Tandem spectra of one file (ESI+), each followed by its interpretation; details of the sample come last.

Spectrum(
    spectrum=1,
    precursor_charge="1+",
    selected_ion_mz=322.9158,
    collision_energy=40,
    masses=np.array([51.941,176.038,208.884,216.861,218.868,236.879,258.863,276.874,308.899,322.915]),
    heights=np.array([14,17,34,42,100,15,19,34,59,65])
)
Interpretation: Reads as inorganic or metal-containing ion. Eluted at 2.7 min.

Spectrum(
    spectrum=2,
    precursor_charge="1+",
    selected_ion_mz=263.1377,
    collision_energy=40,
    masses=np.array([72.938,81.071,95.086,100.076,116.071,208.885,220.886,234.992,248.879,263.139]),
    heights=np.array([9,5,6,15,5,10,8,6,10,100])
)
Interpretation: Low-mass fragments fit 116.071 C5H10NO2+, 100.076 C5H10NO+, 95.086 C7H11+. Formula: undetermined. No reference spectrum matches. The spectrum may be mixed. Eluted at 2.7 min.

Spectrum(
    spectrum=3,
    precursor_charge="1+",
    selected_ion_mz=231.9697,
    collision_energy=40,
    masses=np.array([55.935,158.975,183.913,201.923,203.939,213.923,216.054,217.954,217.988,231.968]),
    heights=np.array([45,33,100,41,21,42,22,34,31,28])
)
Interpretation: Reads as inorganic or metal-containing ion. The spectrum may be mixed. Eluted at 2.7 min.

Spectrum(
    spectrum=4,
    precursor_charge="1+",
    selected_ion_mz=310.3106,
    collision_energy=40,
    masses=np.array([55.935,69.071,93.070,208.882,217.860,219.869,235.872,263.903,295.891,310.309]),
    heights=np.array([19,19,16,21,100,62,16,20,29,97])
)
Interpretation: Low-mass fragments fit 93.070 C7H9+, 69.071 C5H9+. Formula: undetermined. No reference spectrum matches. The spectrum may be mixed. Eluted at 2.7 min.

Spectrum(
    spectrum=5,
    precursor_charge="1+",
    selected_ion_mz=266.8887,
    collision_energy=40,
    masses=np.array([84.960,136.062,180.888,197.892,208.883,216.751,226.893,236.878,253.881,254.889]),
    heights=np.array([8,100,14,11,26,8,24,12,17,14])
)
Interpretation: Reads as inorganic or metal-containing ion. The spectrum may be mixed. Eluted at 2.7 min.

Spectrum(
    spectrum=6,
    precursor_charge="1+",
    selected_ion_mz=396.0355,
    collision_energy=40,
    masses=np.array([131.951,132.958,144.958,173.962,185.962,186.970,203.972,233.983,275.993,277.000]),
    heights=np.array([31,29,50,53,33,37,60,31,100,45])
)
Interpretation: Reads as inorganic or metal-containing ion. Eluted at 2.7 min.

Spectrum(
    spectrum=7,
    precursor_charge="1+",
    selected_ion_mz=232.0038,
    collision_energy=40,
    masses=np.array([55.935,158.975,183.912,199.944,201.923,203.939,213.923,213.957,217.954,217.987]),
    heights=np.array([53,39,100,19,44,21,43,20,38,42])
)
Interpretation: Reads as inorganic or metal-containing ion. The spectrum may be mixed. Eluted at 2.7 min.

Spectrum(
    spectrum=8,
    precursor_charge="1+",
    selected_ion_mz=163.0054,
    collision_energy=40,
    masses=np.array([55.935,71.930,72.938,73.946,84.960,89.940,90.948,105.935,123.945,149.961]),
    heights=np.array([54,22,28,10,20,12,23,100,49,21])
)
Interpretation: Reads as inorganic or metal-containing ion. The spectrum may be mixed. Eluted at 2.7 min.

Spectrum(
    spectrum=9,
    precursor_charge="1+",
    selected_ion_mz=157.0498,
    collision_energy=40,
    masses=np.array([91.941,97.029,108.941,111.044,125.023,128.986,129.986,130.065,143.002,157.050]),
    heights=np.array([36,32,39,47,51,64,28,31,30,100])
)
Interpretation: Losses from the precursor: CH4O to 125.023, CH2O2 to 111.044, C2H4O2 to 97.029. Low-mass fragments fit 111.044 C6H7O2+, 97.029 C5H5O2+. Formula: undetermined. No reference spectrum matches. The spectrum may be mixed. Eluted at 2.7 min.

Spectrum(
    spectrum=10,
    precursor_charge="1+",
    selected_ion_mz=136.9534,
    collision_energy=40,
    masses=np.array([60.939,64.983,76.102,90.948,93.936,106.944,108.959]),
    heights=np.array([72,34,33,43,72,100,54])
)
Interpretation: Reads as inorganic or metal-containing ion. The spectrum may be mixed. Eluted at 2.7 min.

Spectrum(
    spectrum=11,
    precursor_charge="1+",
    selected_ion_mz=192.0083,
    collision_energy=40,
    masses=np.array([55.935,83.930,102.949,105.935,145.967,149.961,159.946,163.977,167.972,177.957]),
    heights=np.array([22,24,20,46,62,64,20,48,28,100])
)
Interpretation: Reads as inorganic or metal-containing ion. The spectrum may be mixed. Eluted at 2.7 min.

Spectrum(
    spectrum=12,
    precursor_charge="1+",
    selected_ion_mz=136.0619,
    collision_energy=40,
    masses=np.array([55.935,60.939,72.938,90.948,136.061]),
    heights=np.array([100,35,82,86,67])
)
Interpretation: Best ion formula, uncertain: C5H6N5+. May be an in-source fragment. Some main peaks are unassigned, so the spectrum may be mixed. The spectrum may be mixed. Eluted at 2.7 min.

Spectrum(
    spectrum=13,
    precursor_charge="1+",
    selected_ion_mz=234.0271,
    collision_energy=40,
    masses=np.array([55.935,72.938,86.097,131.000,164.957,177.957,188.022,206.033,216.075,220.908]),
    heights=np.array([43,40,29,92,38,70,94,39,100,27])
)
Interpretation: Reads as inorganic or metal-containing ion. The spectrum may be mixed. Eluted at 2.7 min.

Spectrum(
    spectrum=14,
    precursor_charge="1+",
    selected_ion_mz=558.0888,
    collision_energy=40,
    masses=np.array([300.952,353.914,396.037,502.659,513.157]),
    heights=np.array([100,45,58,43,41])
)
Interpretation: Reads as inorganic or metal-containing ion. Eluted at 2.7 min.

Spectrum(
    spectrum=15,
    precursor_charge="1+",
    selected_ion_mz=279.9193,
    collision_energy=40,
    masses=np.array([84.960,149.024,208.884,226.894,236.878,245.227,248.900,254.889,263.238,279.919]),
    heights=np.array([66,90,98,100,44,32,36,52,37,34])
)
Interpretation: Formula: undetermined. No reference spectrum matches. The spectrum may be mixed. Eluted at 2.7 min.

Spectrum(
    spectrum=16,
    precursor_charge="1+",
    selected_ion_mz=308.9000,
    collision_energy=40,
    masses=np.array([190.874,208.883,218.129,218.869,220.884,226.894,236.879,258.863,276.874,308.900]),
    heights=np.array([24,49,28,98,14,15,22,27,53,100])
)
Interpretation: Reads as inorganic or metal-containing ion. Eluted at 2.7 min.

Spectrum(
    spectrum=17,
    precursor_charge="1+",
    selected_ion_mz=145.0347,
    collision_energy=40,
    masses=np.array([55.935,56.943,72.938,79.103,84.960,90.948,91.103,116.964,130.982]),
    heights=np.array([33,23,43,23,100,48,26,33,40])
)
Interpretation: Reads as inorganic or metal-containing ion. The spectrum may be mixed. Eluted at 2.7 min.

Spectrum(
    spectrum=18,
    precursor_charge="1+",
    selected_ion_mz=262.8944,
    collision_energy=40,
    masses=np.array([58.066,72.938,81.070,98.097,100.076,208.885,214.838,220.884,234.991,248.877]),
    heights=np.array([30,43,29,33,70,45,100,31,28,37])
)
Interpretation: Losses from the precursor: C2H2O to 220.884. Low-mass fragments fit 58.066 C3H8N+. Formula: undetermined. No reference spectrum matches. The spectrum may be mixed. Eluted at 2.7 min.

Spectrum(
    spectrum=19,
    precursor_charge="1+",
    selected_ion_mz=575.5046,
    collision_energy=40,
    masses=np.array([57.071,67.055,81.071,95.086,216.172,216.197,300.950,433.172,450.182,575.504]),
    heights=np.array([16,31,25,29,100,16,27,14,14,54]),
    ion=["C4H9+","C5H7+","C6H9+","C7H11+","","","","","","C37H67O4+ (precursor)"]
)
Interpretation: Best ion formula, uncertain: C37H67O4+. A better scan would help confirm this. Eluted at 2.7 min.

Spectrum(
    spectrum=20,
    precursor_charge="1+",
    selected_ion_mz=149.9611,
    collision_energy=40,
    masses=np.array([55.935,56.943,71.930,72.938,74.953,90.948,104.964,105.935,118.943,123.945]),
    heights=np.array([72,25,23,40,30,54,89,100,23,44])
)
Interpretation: Reads as inorganic or metal-containing ion. Eluted at 2.8 min.

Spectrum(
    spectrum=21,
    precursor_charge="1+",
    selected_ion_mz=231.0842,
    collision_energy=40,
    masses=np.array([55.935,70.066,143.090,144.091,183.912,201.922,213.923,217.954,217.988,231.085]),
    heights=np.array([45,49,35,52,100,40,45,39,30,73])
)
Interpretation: Low-mass fragments fit 70.066 C4H8N+. Formula: undetermined. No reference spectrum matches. The spectrum may be mixed. Eluted at 2.8 min.

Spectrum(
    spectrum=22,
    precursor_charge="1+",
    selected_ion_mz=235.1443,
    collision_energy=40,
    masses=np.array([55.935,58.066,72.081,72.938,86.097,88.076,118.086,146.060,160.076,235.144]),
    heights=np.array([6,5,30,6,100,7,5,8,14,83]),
    ion=["","C3H8N+","C4H10N+","","C5H12N+","C4H10NO+","C5H12NO2+","C9H8NO+ loss of C4H11NO","C10H10NO+ loss of C3H9NO","C13H19N2O2+ (precursor)"]
)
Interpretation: Tentatively CC(O)CNCCc1c[nH]c2ccc(O)cc12 or a related isomer (C13H18N2O2, [M+H]+). The call may need more than this one scan. The spectrum may be mixed. Eluted at 2.8 min.
Possible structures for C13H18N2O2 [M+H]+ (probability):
  CC(O)CNCCc1c[nH]c2ccc(O)cc12: 38%
  CC(CO)NCCc1c[nH]c2ccc(O)cc12: 3%
  none of these: 59%

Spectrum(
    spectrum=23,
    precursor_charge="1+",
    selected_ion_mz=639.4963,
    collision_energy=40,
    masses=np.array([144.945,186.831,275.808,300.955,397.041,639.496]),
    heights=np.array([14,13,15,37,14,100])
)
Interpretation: Best ion formula, uncertain: C39H68NaO5+. This ion alone may not settle the call. Eluted at 2.8 min.

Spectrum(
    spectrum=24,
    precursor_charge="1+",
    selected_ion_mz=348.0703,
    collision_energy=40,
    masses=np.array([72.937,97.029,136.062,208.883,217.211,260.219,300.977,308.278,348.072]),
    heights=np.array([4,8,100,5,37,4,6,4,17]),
    ion=["","C5H5O2+","C5H6N5+","","","","","","C10H15N5O7P+ (precursor)"]
)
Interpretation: Tentatively adenosine 5'-monophosphate, Nc1ncnc2c1ncn2C1OC(COP(=O)(O)O)C(O)C1O (C10H14N5O7P, [M+H]+). Eluted at 2.8 min.
Possible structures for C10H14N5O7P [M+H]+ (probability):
  adenosine 5'-monophosphate, Nc1ncnc2c1ncn2C1OC(COP(=O)(O)O)C(O)C1O: 61%
  2'-Adenylic acid, Nc1ncnc2c1ncn2C1OC(CO)C(O)C1OP(=O)(O)O: 6%
  none of these: 33%

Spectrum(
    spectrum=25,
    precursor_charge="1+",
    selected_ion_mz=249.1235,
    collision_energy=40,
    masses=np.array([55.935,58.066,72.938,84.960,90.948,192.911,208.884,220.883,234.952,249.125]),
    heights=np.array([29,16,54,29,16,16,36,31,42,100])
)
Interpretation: Reads as inorganic or metal-containing ion. The spectrum may be mixed. Eluted at 2.8 min.

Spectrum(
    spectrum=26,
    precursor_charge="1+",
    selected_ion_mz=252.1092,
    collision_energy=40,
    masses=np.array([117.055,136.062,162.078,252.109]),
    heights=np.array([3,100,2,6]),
    ion=["","C5H6N5+","","C10H14N5O3+ (precursor)"]
)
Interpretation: Tentatively Deoxyadenosine, Nc1ncnc2c1ncn2C1CC(O)C(CO)O1 (C10H13N5O3, [M+H]+). Eluted at 2.8 min.
Possible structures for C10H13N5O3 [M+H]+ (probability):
  Deoxyadenosine, Nc1ncnc2c1ncn2C1CC(O)C(CO)O1: 56%
  5'-deoxyadenosine, CC1OC(n2cnc3c(N)ncnc32)C(O)C1O: 5%
  none of these: 39%

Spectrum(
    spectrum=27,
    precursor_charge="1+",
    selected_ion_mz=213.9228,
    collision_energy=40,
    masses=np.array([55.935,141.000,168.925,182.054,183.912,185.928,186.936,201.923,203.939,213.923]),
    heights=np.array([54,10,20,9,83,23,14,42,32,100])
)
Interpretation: Reads as inorganic or metal-containing ion. Eluted at 2.8 min.

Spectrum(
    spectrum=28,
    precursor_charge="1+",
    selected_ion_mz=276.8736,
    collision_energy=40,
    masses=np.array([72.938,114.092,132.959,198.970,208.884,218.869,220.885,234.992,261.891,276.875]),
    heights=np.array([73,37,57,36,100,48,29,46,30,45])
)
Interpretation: Reads as inorganic or metal-containing ion. The spectrum may be mixed. Eluted at 2.8 min.

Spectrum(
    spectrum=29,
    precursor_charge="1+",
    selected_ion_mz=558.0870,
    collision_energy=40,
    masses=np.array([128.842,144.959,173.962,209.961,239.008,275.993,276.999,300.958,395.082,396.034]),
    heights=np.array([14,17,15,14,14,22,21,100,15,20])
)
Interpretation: Reads as inorganic or metal-containing ion. A better scan would help confirm this. Eluted at 2.8 min.

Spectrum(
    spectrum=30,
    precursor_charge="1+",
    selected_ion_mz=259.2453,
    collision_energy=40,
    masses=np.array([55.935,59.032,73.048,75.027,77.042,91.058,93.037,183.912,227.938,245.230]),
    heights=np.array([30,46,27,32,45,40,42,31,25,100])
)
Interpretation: Formula: undetermined. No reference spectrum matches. Eluted at 2.8 min.

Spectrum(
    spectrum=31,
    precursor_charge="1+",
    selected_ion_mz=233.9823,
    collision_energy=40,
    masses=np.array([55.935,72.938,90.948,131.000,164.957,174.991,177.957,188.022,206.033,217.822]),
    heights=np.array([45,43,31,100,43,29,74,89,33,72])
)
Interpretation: Reads as inorganic or metal-containing ion. The spectrum may be mixed. Eluted at 2.8 min.

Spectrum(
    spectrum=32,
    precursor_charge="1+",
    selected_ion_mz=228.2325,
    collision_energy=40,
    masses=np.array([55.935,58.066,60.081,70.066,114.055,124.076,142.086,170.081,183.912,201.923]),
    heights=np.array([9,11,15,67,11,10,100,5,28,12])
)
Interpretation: Low-mass fragments fit 70.066 C4H8N+, 60.081 C3H10N+, 58.066 C3H8N+. Formula: undetermined. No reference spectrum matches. The spectrum may be mixed. Eluted at 2.8 min.

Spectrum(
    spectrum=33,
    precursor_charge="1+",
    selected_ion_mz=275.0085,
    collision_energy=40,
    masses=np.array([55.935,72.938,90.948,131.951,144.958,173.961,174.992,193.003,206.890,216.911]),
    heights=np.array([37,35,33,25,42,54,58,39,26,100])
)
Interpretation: Reads as inorganic or metal-containing ion. The spectrum may be mixed. Eluted at 2.8 min.

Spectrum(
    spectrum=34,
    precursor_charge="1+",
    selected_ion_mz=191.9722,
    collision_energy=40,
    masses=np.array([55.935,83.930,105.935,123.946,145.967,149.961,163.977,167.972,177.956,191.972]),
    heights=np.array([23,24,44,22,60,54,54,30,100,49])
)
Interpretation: Reads as inorganic or metal-containing ion. The spectrum may be mixed. Eluted at 2.8 min.

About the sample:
Source: Triticum aestivum
MS platform: Thermo Q Exactive HF-X Orbitrap
Sample: material: grain; strain: Zhengmai 7698; extract: 80% methanol; method: positive polarity, C18; chromatography: Reversed phase; Thermo Hypersil GOLD C18 (100 x 2.1mm, 1.9um); sample source: wheat grains
Title: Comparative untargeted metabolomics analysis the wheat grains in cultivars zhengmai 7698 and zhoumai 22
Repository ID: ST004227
